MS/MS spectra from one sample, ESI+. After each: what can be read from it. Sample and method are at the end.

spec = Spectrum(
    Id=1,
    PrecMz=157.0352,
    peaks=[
    (79.022, 999, "C2H7OS+ (loss of C2H6OS)"),
    (110.071, 175),
    (63.999, 110),
    (93.044, 49),
    (83.060, 32),
    (80.025, 30),
    (104.014, 25),
    (62.019, 24),
    (81.017, 24),
    (81.047, 24),
    (132.959, 22),
    (95.061, 19),
    (90.949, 19),
    (101.998, 19),
    (61.012, 18),
    (95.007, 18),
    (82.052, 17),
    (62.991, 16)
]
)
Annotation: Best ion formula, uncertain: C4H13O2S2+. The call may need more than this one scan. Estimated probability 0.82. Elutes at 13 s.

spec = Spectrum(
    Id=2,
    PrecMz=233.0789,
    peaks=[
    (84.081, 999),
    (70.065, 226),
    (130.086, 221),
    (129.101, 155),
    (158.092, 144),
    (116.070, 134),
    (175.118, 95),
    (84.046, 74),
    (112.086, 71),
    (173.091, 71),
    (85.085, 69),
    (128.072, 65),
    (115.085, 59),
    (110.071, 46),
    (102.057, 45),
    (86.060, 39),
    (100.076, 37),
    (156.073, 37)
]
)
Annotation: Small ions: 128.072 C6H10NO2+, 116.070 C5H10NO2+, 84.081 C5H10N+, 70.065 C4H8N+. Elutes at 13 s.

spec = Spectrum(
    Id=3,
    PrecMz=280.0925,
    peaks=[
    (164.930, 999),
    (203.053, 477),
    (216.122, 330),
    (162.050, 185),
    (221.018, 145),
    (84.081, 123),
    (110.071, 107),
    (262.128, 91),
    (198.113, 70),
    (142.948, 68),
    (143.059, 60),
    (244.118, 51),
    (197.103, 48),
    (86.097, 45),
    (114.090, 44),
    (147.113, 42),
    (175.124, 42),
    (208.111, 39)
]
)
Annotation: The ion is C8H20NNaO6P+. A better scan would help confirm this. Elutes at 15 s.

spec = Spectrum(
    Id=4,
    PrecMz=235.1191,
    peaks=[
    (110.071, 999, "C5H8N3+"),
    (146.060, 702, "C9H8NO+ (loss of C2H7N3O)"),
    (235.119, 417, "C11H15N4O2+ precursor"),
    (86.097, 255, "C5H12N+"),
    (162.103, 112, "C9H12N3+ (loss of C2H3NO2)"),
    (128.050, 100, "C9H6N+"),
    (93.045, 85, "C5H5N2+"),
    (217.108, 83, "C11H13N4O+ (loss of H2O)"),
    (207.124, 70, "C10H15N4O+ (loss of CO)"),
    (83.061, 59, "C4H7N2+"),
    (154.074, 56),
    (82.052, 52),
    (111.073, 51),
    (133.032, 45),
    (98.060, 42, "C5H8NO+"),
    (148.041, 35),
    (121.038, 34),
    (166.061, 33)
]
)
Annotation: [M+H]+ of C11H14N4O2; best candidate, uncertain: Cyclo(his-pro), O=C1C(Cc2cnc[nH]2)N=C(O)C2CCCN12. Class: Carboxylic acids and derivatives. Estimated probability 0.68. Elutes at 21 s.
Candidates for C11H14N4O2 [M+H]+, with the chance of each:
  Cyclo(his-pro), O=C1C(Cc2cnc[nH]2)N=C(O)C2CCCN12: 68%
  none of these: 32%

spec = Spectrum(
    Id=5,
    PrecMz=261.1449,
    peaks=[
    (110.072, 999),
    (84.045, 764, "C4H6NO+"),
    (86.097, 480, "C5H12N+"),
    (132.103, 208, "C6H14NO2+"),
    (102.055, 164, "C4H8NO2+"),
    (197.129, 109, "C10H17N2O2+ (loss of CH2O2 + H2O)"),
    (227.115, 94),
    (143.118, 87, "C7H15N2O+"),
    (93.046, 65, "C5H5N2+"),
    (83.061, 56, "C4H7N2+"),
    (111.074, 48),
    (85.048, 46),
    (156.077, 45),
    (166.061, 42),
    (209.105, 39),
    (84.081, 38),
    (87.100, 33),
    (70.066, 30)
]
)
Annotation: Tentatively Glu-Leu, CC(C)CC(NC(=O)C(N)CCC(=O)O)C(=O)O or a related isomer (C11H20N2O5, [M+H]+). Class: Carboxylic acids and derivatives. Estimated probability 0.50. Elutes at 40 s.
Candidates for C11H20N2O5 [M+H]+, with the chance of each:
  Glu-Leu, CC(C)CC(NC(=O)C(N)CCC(=O)O)C(=O)O: 27%
  none of these: 73%

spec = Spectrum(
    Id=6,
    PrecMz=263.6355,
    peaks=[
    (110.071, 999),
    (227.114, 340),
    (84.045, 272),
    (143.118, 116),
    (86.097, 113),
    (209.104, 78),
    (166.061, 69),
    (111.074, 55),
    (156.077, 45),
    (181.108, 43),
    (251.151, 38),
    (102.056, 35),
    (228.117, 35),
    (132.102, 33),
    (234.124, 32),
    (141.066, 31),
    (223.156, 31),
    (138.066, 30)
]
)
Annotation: No annotation. Elutes at 42 s.

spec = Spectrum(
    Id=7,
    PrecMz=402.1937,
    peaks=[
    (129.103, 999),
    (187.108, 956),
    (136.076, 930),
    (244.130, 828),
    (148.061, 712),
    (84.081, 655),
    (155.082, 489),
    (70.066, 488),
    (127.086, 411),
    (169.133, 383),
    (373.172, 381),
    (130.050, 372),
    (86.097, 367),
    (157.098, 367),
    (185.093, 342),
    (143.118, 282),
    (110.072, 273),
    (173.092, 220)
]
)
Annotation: Small ions: 130.050 C5H8NO3+, 86.097 C5H12N+, 84.081 C5H10N+, 70.066 C4H8N+. Elutes at 44 s.

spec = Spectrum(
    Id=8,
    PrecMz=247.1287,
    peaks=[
    (86.097, 999, "C5H12N+"),
    (116.071, 523, "C5H10NO2+"),
    (132.101, 450, "C6H14NO2+"),
    (141.103, 425, "C7H13N2O+"),
    (110.071, 375),
    (84.082, 290, "C5H10N+"),
    (70.066, 255, "C4H8N+"),
    (157.012, 244),
    (120.081, 241, "C8H10N+"),
    (159.006, 195),
    (141.017, 193),
    (110.024, 191, "C5H4NO2+"),
    (88.040, 160, "C3H6NO2+"),
    (121.085, 155, "C5H13O3+"),
    (113.107, 143, "C6H13N2+"),
    (166.085, 140, "C9H12NO2+ (loss of CH7NO3)"),
    (168.994, 127),
    (143.010, 108)
]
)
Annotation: Tentatively aspartylleucine, CC(C)CC(NC(=O)C(N)CC(=O)O)C(=O)O or a related isomer (C10H18N2O5, [M+H]+). Class: Carboxylic acids and derivatives. A better scan would help confirm this. Estimated probability 0.55. Elutes at 46 s.
Candidates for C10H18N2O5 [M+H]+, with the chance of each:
  aspartylleucine, CC(C)CC(NC(=O)C(N)CC(=O)O)C(=O)O: 22%
  beta-Aspartylleucine, CC(C)CC(NC(=O)CC(N)C(=O)O)C(=O)O: 6%
  Asp-Ile, CCC(C)C(NC(=O)C(N)CC(=O)O)C(=O)O: 4%
  2-[(2-amino-3-carboxypropanoyl)amino]hexanoic acid, CCCCC(NC(=O)C(N)CC(=O)O)C(=O)O: 3%
  Leu-Asp, CC(C)CC(N)C(=O)NC(CC(=O)O)C(=O)O: 3%
  none of these: 62%

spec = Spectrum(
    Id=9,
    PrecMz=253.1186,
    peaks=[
    (120.081, 999, "C8H10N+"),
    (110.072, 181),
    (157.076, 173, "C10H9N2+ (loss of C2H8O4)"),
    (166.087, 144, "C9H12NO2+ (loss of C3H5NO2)"),
    (175.087, 112, "C10H11N2O+ (loss of C2H6O3)"),
    (130.065, 100, "C9H8N+"),
    (121.085, 95),
    (118.064, 85, "C8H8N+"),
    (103.054, 73, "C8H7+"),
    (158.061, 64, "C10H8NO+ (loss of C2H9NO3)"),
    (129.103, 59, "C6H13N2O+"),
    (195.116, 58),
    (131.049, 50, "C9H7O+"),
    (70.067, 43, "C4H8N+"),
    (84.081, 38),
    (144.080, 35),
    (149.058, 34),
    (167.121, 30)
]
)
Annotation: Tentatively Ser-phe, NC(CO)C(=O)NC(Cc1ccccc1)C(=O)O or a related isomer (C12H16N2O4, [M+H]+). Class: Carboxylic acids and derivatives. Estimated probability 0.62. Elutes at 48 s.
Candidates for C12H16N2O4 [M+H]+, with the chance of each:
  Ser-phe, NC(CO)C(=O)NC(Cc1ccccc1)C(=O)O: 62%
  none of these: 38%

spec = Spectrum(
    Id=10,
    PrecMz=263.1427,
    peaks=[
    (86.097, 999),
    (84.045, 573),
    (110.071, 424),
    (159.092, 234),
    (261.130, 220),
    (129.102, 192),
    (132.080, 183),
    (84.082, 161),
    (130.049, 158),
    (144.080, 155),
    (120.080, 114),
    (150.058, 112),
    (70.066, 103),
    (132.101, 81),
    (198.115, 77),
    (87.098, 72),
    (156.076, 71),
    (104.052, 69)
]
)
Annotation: Small ions: 86.097 C5H12N+, 84.082 C5H10N+, 84.045 C4H6NO+, 70.066 C4H8N+. Elutes at 62 s.

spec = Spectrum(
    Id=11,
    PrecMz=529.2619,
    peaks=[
    (373.173, 999, "C15H25N4O7+"),
    (155.082, 674, "C7H11N2O2+"),
    (284.125, 407, "C12H18N3O5+"),
    (187.108, 345, "C8H15N2O3+"),
    (201.088, 271),
    (187.072, 251),
    (129.102, 249, "C6H13N2O+"),
    (70.066, 226, "C4H8N+"),
    (374.175, 222),
    (110.071, 213, "C5H8N3+"),
    (203.102, 206, "C8H15N2O4+"),
    (127.087, 190, "C6H11N2O+"),
    (244.130, 185, "C10H18N3O4+"),
    (527.292, 173),
    (256.129, 148, "C11H18N3O4+"),
    (159.077, 136, "C6H11N2O3+"),
    (223.156, 123, "C11H19N4O+"),
    (276.121, 121)
]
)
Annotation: C22H37N6O9+; most likely C22H36N6O9 as [M+H]+. No structure assigned. A better scan would help confirm this. Estimated probability 0.79. Elutes at 64 s.

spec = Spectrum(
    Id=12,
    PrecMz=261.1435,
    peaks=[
    (84.045, 999, "C4H6NO+"),
    (86.097, 933, "C5H12N+"),
    (110.071, 323),
    (132.102, 279, "C6H14NO2+"),
    (142.051, 250, "C6H8NO3+"),
    (198.113, 233, "C10H16NO3+ (loss of CH5NO2)"),
    (130.050, 191, "C5H8NO3+"),
    (129.103, 142, "C6H13N2O+"),
    (84.082, 139, "C5H10N+"),
    (244.122, 128),
    (70.067, 107),
    (152.107, 103, "C9H14NO+"),
    (114.055, 83, "C5H8NO2+"),
    (102.056, 81, "C4H8NO2+"),
    (170.116, 80),
    (120.080, 76, "C8H10N+"),
    (91.055, 76, "C7H7+"),
    (144.079, 66)
]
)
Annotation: Tentatively gamma-Glutamylleucine, CC(C)CC(NC(=O)CCC(N)C(=O)O)C(=O)O or a related isomer (C11H20N2O5, [M+H]+). Class: Carboxylic acids and derivatives. Estimated probability 0.59. Elutes at 64 s.
Candidates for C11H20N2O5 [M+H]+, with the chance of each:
  gamma-Glutamylleucine, CC(C)CC(NC(=O)CCC(N)C(=O)O)C(=O)O: 37%
  gamma-Glu-Ile, CCC(C)C(NC(=O)CCC(N)C(=O)O)C(=O)O: 11%
  Glu-Leu, CC(C)CC(NC(=O)C(N)CCC(=O)O)C(=O)O: 4%
  none of these: 48%

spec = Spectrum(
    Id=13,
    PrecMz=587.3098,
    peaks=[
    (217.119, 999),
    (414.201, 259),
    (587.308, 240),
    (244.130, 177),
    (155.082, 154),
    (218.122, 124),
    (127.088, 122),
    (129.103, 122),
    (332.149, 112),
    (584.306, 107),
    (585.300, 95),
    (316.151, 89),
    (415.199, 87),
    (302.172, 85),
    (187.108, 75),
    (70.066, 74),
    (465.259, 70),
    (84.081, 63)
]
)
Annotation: Small ions: 127.088 C6H11N2O+, 84.081 C5H10N+, 70.066 C4H8N+. Elutes at 108 s.

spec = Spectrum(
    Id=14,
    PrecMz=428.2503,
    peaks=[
    (155.082, 999, "C7H11N2O2+"),
    (329.183, 644, "C14H25N4O5+ (loss of C5H9NO)"),
    (302.171, 452, "C13H24N3O5+"),
    (216.125, 444),
    (70.066, 406, "C4H8N+"),
    (343.165, 390),
    (129.102, 361, "C6H13N2O+"),
    (150.091, 315, "C9H12NO+"),
    (171.077, 309, "C7H11N2O3+"),
    (254.151, 293, "C12H20N3O3+"),
    (244.131, 243),
    (198.113, 221, "C10H16NO3+"),
    (86.060, 220, "C4H8NO+"),
    (127.088, 189, "C6H11N2O+"),
    (110.072, 188, "C5H8N3+"),
    (156.082, 185, "C11H10N+"),
    (169.133, 163),
    (226.157, 158)
]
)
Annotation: C19H34N5O6+; most likely C19H33N5O6 as [M+H]+. No structure assigned. Estimated probability 0.80. Elutes at 118 s.
Candidates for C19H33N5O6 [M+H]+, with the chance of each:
  CC(C)C(N)C(=O)N1CCCC1C(=O)NCC(=O)NC(C(=O)NCC(=O)O)C(C)C: 43%
  none of these: 57%

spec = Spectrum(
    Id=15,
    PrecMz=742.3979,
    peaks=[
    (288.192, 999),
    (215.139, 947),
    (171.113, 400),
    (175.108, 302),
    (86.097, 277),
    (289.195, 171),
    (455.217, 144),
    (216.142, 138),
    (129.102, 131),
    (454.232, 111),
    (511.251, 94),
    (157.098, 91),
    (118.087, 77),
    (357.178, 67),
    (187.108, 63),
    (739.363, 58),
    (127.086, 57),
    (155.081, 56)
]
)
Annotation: Small ions: 118.087 C5H12NO2+, 86.097 C5H12N+. Elutes at 137 s.

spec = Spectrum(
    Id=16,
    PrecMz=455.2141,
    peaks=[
    (127.087, 999, "C6H11N2O+"),
    (215.139, 992, "C10H19N2O3+"),
    (155.082, 659, "C7H11N2O2+"),
    (70.066, 454, "C4H8N+"),
    (302.171, 306, "C13H24N3O5+"),
    (171.077, 199, "C7H11N2O3+"),
    (129.103, 195, "C6H13N2O+"),
    (399.224, 153, "C18H31N4O6+ (loss of C2O2)"),
    (136.076, 138, "C8H10NO+"),
    (216.142, 132),
    (169.134, 130, "C9H17N2O+"),
    (86.096, 125, "C5H12N+"),
    (86.061, 119, "C4H8NO+"),
    (167.082, 114, "C8H11N2O2+"),
    (143.082, 112, "C6H11N2O2+"),
    (84.081, 112, "C5H10N+"),
    (84.045, 96, "C4H6NO+"),
    (195.078, 91, "C9H11N2O3+")
]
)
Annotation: Best ion formula, uncertain: C20H31N4O8+. Estimated probability 0.55. Elutes at 138 s.
Candidates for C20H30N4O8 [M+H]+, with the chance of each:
  CC(C)C(NC(=O)C1CCCN1C(=O)C(CCC(=O)O)NC(=O)C1CCC(=O)N1)C(=O)O (in silico): 11%
  none of these: 89%

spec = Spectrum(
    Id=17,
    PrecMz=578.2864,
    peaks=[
    (314.172, 999, "C14H24N3O5+"),
    (229.155, 973, "C11H21N2O3+"),
    (217.120, 820, "C9H17N2O4+"),
    (363.179, 439),
    (266.126, 405),
    (235.119, 382),
    (428.215, 363),
    (376.192, 321, "C16H30N3O5S+"),
    (185.093, 289, "C8H13N2O3+"),
    (110.071, 244, "C5H8N3+"),
    (332.128, 234, "C13H22N3O5S+"),
    (514.286, 234, "C23H40N5O8+ (loss of CH4OS)"),
    (155.090, 233, "C9H15S+"),
    (70.066, 229, "C4H8N+"),
    (312.192, 228, "C15H26N3O4+"),
    (120.081, 207, "C8H10N+"),
    (331.163, 206),
    (315.171, 190)
]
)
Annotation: Best ion formula, uncertain: C24H44N5O9S+. A better scan would help confirm this. Estimated probability 0.67. Elutes at 139 s.

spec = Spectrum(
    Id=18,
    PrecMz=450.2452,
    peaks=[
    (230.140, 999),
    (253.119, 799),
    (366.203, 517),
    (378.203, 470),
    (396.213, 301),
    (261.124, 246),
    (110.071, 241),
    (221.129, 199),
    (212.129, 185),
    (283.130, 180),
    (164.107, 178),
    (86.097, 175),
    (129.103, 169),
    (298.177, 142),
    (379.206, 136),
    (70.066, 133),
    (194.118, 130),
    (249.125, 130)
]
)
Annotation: Likely magnesium adduct ion: MgC18H39N4O5Cl+. Estimated probability 0.74. Elutes at 142 s.

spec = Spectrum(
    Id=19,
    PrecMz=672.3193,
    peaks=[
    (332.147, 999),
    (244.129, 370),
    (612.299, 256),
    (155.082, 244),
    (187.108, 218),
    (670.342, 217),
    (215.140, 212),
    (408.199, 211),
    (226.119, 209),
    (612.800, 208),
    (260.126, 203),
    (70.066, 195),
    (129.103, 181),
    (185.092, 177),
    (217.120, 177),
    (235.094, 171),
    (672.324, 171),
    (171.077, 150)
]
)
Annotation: Neutral losses: C2H4O2 to 612.299. Small ions: 70.066 C4H8N+. Elutes at 143 s.

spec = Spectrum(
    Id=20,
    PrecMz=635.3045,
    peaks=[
    (215.139, 999, "C10H19N2O3+"),
    (136.076, 858, "C8H10NO+"),
    (292.129, 689, "C14H18N3O4+"),
    (181.097, 664, "C9H13N2O2+"),
    (421.173, 350, "C19H25N4O7+"),
    (129.102, 335, "C6H13N2O+"),
    (244.131, 286, "C10H18N3O4+"),
    (70.065, 284, "C4H8N+"),
    (209.092, 263, "C10H13N2O3+"),
    (230.139, 261),
    (187.108, 254, "C8H15N2O3+"),
    (632.342, 236),
    (155.081, 234, "C7H11N2O2+"),
    (171.077, 227, "C7H11N2O3+"),
    (217.119, 226),
    (341.181, 226),
    (127.087, 197, "C6H11N2O+"),
    (548.309, 186, "C27H42N5O7+ (loss of C2HNO3)")
]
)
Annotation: Best ion formula, uncertain: C29H43N6O10+. A better scan would help confirm this. Estimated probability 0.67. Elutes at 146 s.

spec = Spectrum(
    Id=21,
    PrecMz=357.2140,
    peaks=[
    (226.119, 999, "C10H16N3O3+"),
    (129.102, 998, "C6H13N2O+"),
    (86.097, 477, "C5H12N+"),
    (148.061, 416, "C5H10NO4+"),
    (115.087, 374, "C5H11N2O+"),
    (84.045, 367, "C4H6NO+"),
    (198.125, 313, "C9H16N3O2+"),
    (130.050, 284, "C5H8NO3+"),
    (84.082, 262, "C5H10N+"),
    (228.171, 233, "C11H22N3O2+"),
    (70.066, 204, "C4H8N+"),
    (183.150, 177, "C10H19N2O+"),
    (181.134, 156, "C10H17N2O+"),
    (102.055, 153, "C4H8NO2+"),
    (339.203, 152, "C16H27N4O4+ (loss of H2O)"),
    (197.129, 149, "C10H17N2O2+"),
    (210.160, 145, "C11H20N3O+"),
    (342.250, 144)
]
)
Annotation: C16H29N4O5+; most likely C16H28N4O5 as [M+H]+. No structure assigned. Estimated probability 0.84. Elutes at 147 s.

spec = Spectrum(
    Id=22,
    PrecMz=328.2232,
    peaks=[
    (229.155, 999, "C11H21N2O3+ (loss of C5H9NO)"),
    (70.066, 656, "C4H8N+"),
    (169.134, 506, "C9H17N2O+"),
    (215.140, 219, "C10H19N2O3+"),
    (183.150, 149, "C10H19N2O+"),
    (72.081, 124, "C4H10N+"),
    (86.097, 117, "C5H12N+"),
    (230.157, 105),
    (197.129, 90, "C10H17N2O2+"),
    (84.082, 74, "C5H10N+"),
    (231.170, 70, "C11H23N2O3+ (loss of C5H7NO)"),
    (129.102, 66, "C6H13N2O+"),
    (110.072, 64, "C5H8N3+"),
    (132.102, 54, "C6H14NO2+"),
    (136.076, 53, "C8H10NO+"),
    (244.166, 52, "C11H22N3O3+ (loss of C5H8O)"),
    (170.137, 52),
    (120.081, 51, "C8H10N+")
]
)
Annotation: Tentatively Diprotin B, CC(C)CC(NC(=O)C1CCCN1C(=O)C(N)C(C)C)C(=O)O or a related isomer (C16H29N3O4, [M+H]+). Class: Carboxylic acids and derivatives. Estimated probability 0.52. Elutes at 152 s.
Candidates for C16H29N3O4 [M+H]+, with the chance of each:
  Diprotin B, CC(C)CC(NC(=O)C1CCCN1C(=O)C(N)C(C)C)C(=O)O: 30%
  CCC(C)C(NC(=O)C1CCCN1C(=O)C(N)C(C)C)C(=O)O: 11%
  none of these: 59%

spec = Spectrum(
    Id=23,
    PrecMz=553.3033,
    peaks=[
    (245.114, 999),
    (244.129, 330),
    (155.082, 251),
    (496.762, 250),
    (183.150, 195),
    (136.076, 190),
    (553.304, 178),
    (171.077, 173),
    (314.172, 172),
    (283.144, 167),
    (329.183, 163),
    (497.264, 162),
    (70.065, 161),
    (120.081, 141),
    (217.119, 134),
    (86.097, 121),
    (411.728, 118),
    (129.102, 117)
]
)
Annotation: Small ions: 120.081 C8H10N+, 86.097 C5H12N+, 70.065 C4H8N+. Elutes at 152 s.

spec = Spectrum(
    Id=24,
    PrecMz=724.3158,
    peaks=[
    (437.203, 999),
    (428.215, 422),
    (217.082, 290),
    (185.092, 278, "C8H13N2O3+"),
    (438.205, 241),
    (244.130, 239),
    (288.120, 208),
    (314.153, 197),
    (508.243, 194),
    (253.119, 186),
    (454.229, 168),
    (120.081, 156, "C8H10N+"),
    (215.140, 154, "C10H19N2O3+"),
    (332.161, 150),
    (559.274, 144),
    (226.120, 141, "C10H16N3O3+"),
    (235.110, 141, "C12H15N2O3+"),
    (724.316, 137, "C31H46N7O13+ precursor")
]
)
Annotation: C31H46N7O13+; most likely C31H45N7O13 as [M+H]+. No structure assigned. Class: Polypeptides. Estimated probability 0.86. Elutes at 154 s.
Candidates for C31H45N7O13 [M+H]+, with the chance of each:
  CC(NC(=O)C(CCC(=O)O)NC(=O)C(N)CO)C(=O)N1CCCC1C(=O)NC(CO)C(=O)NC(Cc1ccccc1)C(=O)NC(CO)C(=O)O (in silico): 16%
  CC(NC(=O)C(CO)NC(=O)C(N)CCC(=O)O)C(=O)N1CCCC1C(=O)NC(CO)C(=O)NC(Cc1ccccc1)C(=O)NC(CO)C(=O)O (in silico): 4%
  none of these: 80%

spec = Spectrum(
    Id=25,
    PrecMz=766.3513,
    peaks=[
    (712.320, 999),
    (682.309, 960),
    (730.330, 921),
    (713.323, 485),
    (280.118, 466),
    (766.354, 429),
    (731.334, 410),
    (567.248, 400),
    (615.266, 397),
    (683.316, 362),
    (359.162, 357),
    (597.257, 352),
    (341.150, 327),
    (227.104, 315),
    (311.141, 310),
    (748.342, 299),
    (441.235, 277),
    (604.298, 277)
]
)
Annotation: Neutral losses: H2O to 748.342, 2 H2O to 730.330, 3 H2O to 712.320, C6H10O5 to 604.298. Elutes at 156 s.

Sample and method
Mass spectrometer: impact HD
Preparation in this study: Anaerobic culture in diluted BHI, 48 h; extraction with 50% methanol-water; UltiMate 3000 UPLC, Kinetex C18 column (50x2.1 mm, 1.7 um), Bruker Maxis Impact Q-TOF, ESI positive mode.
Setting: anaerobic
Medium: diluted BHI
Extract: methanol-water (4:1)
Material: culture medium
Time: 48 h
Run type: medium control
Treatment: reference chemical compound mix
Project: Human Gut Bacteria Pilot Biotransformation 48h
